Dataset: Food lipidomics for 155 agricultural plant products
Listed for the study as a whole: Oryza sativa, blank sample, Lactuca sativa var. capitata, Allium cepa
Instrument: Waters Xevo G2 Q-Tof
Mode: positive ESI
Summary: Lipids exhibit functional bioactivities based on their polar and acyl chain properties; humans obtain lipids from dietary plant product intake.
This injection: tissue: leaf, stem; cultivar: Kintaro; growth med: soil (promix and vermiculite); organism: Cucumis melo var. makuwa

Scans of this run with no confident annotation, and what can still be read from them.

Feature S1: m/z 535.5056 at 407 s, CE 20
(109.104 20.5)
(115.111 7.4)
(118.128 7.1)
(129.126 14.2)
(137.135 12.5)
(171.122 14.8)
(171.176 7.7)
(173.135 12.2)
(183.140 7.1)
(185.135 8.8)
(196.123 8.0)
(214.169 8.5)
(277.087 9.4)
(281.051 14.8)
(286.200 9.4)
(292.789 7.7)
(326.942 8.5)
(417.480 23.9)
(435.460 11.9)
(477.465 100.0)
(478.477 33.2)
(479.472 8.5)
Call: Ranked ion formulas (unconfirmed): C35H67O3+, score 0.59. Top candidate: [M+H]+ of C35H66O3. If C35H67O3+: assigned ions: 477.465 C32H61O2+, 435.460 C30H59O+, 183.140 C11H19O2+, 171.176 C11H23O+, 129.126 C8H17O+, 115.111 C7H15O+. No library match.

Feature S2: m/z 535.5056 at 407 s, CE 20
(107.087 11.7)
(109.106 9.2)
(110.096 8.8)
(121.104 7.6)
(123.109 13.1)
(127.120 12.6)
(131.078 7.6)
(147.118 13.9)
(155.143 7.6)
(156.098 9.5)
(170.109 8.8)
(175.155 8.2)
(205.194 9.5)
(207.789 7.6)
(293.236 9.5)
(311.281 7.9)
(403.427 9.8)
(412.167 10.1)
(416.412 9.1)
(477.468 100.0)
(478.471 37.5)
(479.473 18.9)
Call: Ranked ion formulas (unconfirmed): C35H67O3+, score 0.58. Top candidate: [M+H]+ of C35H66O3. If C35H67O3+: fragment formulas: 477.468 C32H61O2+, 403.427 C29H55+, 205.194 C15H25+, 155.143 C10H19O+, 147.118 C11H15+, 107.087 C8H11+. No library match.

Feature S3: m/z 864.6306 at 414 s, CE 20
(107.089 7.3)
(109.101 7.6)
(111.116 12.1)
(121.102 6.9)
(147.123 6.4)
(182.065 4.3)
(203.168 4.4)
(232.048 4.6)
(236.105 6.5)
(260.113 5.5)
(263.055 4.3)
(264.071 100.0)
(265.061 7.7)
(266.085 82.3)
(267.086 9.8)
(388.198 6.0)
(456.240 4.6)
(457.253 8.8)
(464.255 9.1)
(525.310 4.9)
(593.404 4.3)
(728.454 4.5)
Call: By mass alone: 147.123 C5H15N4O+, 111.116 C8H15+. Formula: undetermined. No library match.

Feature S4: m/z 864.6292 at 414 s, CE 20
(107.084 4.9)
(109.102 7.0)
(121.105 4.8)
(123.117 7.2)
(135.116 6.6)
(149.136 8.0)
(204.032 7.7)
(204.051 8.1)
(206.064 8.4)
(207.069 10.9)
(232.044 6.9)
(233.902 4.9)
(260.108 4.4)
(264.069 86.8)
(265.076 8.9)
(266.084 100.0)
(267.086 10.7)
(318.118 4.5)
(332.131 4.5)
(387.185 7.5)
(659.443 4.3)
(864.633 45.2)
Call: By mass alone: 123.117 C9H15+, 109.102 C8H13+. Formula: undetermined. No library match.

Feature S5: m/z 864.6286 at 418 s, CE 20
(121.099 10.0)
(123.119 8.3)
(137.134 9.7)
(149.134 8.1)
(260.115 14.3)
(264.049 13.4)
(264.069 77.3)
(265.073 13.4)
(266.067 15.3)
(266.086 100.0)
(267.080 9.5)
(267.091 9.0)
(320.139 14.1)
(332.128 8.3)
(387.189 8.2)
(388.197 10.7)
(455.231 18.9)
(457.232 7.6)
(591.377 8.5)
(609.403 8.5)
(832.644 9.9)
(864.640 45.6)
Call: By mass alone: 149.134 C11H17+, 137.134 C10H17+. Formula: undetermined. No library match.

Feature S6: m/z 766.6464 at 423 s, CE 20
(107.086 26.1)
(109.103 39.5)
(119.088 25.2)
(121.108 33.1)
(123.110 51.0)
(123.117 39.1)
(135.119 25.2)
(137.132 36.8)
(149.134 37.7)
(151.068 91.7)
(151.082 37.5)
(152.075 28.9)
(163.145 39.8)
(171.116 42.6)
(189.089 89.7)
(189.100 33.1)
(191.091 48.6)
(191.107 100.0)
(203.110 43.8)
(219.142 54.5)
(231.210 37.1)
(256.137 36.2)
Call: By mass alone: 149.134 C11H17+, 109.103 C8H13+. Formula: undetermined. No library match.

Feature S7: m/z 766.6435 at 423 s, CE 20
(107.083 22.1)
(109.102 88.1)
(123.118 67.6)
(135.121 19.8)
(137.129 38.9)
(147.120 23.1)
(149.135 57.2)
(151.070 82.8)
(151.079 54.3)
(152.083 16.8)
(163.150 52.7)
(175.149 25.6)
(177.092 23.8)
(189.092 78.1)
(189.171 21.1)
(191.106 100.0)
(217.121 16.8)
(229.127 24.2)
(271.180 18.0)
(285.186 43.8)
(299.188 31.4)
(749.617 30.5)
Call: Mass differences fit NH3 to 749.617. By mass alone: 163.150 C12H19+, 123.118 C9H15+, 109.102 C8H13+. Formula: undetermined. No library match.

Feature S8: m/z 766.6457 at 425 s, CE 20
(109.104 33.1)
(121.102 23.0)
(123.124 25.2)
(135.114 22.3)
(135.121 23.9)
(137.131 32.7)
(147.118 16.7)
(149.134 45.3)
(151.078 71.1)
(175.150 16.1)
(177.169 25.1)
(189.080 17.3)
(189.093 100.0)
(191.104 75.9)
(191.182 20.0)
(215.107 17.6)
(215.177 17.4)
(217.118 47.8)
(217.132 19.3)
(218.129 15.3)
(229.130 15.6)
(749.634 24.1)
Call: By mass alone: 149.134 C11H17+. Formula: undetermined. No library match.

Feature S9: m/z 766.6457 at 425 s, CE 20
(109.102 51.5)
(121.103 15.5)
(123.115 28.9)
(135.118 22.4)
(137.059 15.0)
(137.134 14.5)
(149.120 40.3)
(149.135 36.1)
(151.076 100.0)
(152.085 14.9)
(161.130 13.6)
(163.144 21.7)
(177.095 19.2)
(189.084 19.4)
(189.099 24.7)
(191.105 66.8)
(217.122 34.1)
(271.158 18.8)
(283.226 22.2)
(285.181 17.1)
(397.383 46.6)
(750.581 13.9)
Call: By mass alone: 137.134 C10H17+, 135.118 C10H15+, 109.102 C8H13+. Formula: undetermined. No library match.

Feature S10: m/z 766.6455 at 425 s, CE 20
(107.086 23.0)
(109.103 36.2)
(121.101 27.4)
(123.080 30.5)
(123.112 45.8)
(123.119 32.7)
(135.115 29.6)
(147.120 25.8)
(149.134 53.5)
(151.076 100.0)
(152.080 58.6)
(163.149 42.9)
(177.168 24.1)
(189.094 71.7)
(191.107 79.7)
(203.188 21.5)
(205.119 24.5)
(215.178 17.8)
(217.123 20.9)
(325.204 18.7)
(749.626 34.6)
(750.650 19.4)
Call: Mass differences fit NH3 to 749.626. By mass alone: 163.149 C12H19+, 149.134 C11H17+, 107.086 C8H11+. Formula: undetermined. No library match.

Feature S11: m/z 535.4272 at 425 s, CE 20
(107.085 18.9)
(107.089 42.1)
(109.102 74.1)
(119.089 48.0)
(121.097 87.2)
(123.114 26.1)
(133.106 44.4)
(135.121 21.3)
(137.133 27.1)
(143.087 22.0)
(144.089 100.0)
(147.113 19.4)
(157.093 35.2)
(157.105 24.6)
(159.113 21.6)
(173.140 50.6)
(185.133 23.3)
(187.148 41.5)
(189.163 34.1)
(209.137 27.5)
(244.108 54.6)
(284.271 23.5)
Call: Ion formula probably C40H55+. A better scan would help confirm this. Much of the strong signal is not assigned to this ion.

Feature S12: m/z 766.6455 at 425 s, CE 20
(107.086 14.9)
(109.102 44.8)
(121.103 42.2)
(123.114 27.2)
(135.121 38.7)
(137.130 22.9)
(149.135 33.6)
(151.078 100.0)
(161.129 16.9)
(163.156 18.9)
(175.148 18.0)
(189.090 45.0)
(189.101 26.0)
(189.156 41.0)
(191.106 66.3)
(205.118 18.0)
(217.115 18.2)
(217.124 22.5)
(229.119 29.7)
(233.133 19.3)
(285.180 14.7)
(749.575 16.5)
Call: By mass alone: 163.156 C6H19N4O+, 109.102 C8H13+, 107.086 C8H11+. Formula: undetermined. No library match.

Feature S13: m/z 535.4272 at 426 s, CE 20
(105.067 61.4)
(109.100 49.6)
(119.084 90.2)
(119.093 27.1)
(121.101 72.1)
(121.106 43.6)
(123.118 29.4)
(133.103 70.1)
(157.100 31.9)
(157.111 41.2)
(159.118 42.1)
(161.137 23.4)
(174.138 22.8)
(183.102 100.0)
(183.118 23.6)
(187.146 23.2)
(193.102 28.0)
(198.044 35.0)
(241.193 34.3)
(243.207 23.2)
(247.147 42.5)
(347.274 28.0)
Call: Ion formula probably C40H55+. A better scan would help confirm this. Much of the strong signal is not assigned to this ion.

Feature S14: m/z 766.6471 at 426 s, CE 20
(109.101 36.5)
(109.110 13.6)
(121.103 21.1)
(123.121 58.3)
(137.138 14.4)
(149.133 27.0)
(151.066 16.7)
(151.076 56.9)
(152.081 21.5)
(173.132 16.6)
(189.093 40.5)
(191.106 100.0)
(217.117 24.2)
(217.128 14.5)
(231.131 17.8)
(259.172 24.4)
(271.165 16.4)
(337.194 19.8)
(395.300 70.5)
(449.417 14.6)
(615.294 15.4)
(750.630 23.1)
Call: Formula: undetermined. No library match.

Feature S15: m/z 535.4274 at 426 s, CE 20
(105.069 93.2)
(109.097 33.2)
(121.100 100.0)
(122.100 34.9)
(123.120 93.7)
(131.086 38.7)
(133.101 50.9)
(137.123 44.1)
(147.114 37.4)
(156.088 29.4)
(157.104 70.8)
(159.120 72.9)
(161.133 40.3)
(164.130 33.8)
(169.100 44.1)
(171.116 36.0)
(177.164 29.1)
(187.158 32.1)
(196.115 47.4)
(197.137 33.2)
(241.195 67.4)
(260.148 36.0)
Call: Ion formula probably C40H55+. A better scan would help confirm this. Much of the strong signal is not assigned to this ion.

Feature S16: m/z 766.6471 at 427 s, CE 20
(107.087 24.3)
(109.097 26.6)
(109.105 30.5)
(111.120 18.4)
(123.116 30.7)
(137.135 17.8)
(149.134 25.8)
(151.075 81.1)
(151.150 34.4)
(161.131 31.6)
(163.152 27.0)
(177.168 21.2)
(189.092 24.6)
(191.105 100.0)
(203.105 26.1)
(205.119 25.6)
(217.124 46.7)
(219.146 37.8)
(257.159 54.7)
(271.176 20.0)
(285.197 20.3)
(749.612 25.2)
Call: By mass alone: 149.134 C11H17+, 107.087 C8H11+. Formula: undetermined. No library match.

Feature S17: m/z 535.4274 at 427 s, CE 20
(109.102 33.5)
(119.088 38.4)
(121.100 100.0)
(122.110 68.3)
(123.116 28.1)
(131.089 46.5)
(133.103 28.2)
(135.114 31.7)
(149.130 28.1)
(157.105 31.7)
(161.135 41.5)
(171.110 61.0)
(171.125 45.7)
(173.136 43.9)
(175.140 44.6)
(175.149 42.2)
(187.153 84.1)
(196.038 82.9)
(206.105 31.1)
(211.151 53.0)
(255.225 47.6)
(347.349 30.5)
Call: Ion formula probably C40H55+. A better scan would help confirm this. Much of the strong signal is not assigned to this ion.

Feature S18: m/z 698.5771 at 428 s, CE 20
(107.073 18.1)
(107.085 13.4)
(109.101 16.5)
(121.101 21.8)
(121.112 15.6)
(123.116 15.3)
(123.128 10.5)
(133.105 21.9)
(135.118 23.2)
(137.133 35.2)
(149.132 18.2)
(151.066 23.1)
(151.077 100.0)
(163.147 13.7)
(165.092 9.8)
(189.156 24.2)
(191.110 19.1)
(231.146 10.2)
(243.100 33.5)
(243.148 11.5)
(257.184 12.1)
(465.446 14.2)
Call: By mass alone: 137.133 C10H17+, 135.118 C10H15+. Formula: undetermined. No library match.

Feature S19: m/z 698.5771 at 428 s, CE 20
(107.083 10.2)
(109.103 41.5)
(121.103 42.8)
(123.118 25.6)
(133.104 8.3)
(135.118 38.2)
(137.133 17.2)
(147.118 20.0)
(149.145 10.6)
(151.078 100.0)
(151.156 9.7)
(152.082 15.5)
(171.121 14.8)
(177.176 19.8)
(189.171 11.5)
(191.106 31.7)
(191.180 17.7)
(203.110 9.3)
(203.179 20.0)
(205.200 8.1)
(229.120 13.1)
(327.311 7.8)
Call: By mass alone: 135.118 C10H15+, 123.118 C9H15+. Formula: undetermined. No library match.

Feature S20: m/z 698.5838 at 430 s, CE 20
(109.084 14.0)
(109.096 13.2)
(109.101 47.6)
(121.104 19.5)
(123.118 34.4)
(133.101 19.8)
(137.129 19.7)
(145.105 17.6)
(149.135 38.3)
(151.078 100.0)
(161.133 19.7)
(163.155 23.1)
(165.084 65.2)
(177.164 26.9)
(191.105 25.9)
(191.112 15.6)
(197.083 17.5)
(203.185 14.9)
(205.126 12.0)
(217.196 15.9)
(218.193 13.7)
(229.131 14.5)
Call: By mass alone: 163.155 C6H19N4O+, 123.118 C9H15+. Formula: undetermined. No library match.

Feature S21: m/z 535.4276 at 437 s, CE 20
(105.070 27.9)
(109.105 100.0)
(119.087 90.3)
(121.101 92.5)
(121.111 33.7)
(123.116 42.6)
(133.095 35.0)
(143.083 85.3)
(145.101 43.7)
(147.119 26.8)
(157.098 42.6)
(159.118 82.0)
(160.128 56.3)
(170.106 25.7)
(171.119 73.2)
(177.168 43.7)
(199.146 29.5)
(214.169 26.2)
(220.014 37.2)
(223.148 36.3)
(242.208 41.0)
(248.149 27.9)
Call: By mass alone: 133.095 C5H13N2O2+, 105.070 C8H9+. Formula: undetermined. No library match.

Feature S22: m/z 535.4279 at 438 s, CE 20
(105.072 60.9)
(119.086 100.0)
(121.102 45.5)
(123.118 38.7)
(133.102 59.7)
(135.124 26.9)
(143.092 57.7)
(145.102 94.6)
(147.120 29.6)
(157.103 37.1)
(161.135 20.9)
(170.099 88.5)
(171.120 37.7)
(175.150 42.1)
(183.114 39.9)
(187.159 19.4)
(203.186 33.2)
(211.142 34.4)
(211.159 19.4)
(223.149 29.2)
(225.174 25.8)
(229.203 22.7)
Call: Ion formula probably C40H55+. Much of the strong signal is not assigned to this ion.
